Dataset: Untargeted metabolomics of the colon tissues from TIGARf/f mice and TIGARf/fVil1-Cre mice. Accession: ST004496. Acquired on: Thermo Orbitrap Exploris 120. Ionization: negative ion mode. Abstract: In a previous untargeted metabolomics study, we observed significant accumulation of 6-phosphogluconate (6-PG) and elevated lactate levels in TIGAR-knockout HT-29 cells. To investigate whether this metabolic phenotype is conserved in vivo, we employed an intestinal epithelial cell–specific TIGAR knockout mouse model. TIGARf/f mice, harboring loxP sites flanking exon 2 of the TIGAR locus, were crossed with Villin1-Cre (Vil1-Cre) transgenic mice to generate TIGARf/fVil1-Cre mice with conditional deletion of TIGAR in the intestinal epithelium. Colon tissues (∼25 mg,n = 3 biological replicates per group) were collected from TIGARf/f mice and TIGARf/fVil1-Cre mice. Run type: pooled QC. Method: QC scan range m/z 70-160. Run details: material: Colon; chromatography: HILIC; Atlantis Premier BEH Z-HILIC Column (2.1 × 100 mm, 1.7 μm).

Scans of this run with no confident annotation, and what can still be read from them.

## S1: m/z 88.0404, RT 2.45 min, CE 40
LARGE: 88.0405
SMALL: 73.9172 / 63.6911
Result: Ion formula probably C3H6NO2-. May be an in-source fragment.

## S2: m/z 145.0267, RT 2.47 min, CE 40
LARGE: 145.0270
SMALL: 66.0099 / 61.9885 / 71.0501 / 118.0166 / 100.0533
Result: Composition C5HN6-; not identified further.

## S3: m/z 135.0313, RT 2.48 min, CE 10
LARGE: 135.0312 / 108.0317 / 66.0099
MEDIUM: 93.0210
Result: Composition C5H3N4O-; not identified further. The spectrum may be mixed.

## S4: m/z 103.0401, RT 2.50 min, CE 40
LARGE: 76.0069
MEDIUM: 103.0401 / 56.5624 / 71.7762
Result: Composition C4H7O3-; not identified further. A better scan would help confirm this. Much of the strong signal is not assigned to this ion. The spectrum may be mixed.

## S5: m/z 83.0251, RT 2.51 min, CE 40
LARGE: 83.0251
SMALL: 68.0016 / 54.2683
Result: C3H3N2O-; most likely C3H4N2O as [M-H]-. No structure assigned. A better scan would help confirm this.
Annotated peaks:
  68.0016: C2N2O-•
  83.0251: C3H3N2O- precursor

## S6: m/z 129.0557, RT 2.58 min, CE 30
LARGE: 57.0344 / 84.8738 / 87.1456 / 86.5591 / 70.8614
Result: Composition C6H9O3-; not identified further. A better scan would help confirm this. Much of the strong signal is not assigned to this ion. The spectrum may be mixed.

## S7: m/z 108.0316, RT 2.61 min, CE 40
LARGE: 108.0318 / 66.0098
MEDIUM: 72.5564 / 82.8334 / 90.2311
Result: C3H2N5-; most likely C3H3N5 as [M-H]-. No structure assigned. A better scan would help confirm this.

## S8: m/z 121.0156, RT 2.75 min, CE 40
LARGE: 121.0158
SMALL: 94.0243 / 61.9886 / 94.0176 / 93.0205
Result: Ion formula probably C4HN4O-. A better scan would help confirm this. The spectrum may be mixed.
